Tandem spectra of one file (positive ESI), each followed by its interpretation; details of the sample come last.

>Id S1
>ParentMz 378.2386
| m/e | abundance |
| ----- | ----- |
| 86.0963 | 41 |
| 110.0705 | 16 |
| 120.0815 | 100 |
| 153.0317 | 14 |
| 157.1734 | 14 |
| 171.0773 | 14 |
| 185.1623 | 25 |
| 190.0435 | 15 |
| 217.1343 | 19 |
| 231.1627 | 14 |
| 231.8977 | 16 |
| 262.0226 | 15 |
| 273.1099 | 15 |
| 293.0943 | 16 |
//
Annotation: C20H32N3O4+; most likely C20H31N3O4 as [M+H]+. No structure assigned. Estimated probability 0.75. Observed at 228 s.
Fragment ions: 231.1627 C15H21NO+•; 217.1343 C13H17N2O+; 171.0773 C7H11N2O3+; 120.0815 C8H10N+; 110.0705 C5H8N3+; 86.0963 C5H12N+

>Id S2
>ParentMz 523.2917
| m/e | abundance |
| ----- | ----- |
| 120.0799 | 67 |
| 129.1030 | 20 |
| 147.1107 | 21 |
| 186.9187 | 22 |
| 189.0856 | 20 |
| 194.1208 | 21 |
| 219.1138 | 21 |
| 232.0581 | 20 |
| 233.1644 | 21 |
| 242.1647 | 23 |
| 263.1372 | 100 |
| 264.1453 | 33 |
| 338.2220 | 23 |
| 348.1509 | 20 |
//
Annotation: Low-mass fragments fit 129.1030 C6H13N2O+. Observed at 264 s.

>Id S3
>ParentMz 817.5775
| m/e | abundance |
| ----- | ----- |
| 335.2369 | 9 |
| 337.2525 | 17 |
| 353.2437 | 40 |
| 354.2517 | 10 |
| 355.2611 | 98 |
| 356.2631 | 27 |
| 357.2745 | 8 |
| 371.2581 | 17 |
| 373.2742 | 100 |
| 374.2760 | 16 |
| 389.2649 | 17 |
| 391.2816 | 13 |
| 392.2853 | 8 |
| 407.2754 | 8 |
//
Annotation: The ion is C48H81O10+. Observed at 312 s.

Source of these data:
Organism or sample type: Mus musculus
Mass spectrometer: maXis
Sample: method: C18 reverse phase, ESI positive, maXis impact HD; genotype: specific pathogen free; material: duodenum tissue; extract: methanol-water (7:3)
Title: GF vs. SPF Mouse Duodenum
MassIVE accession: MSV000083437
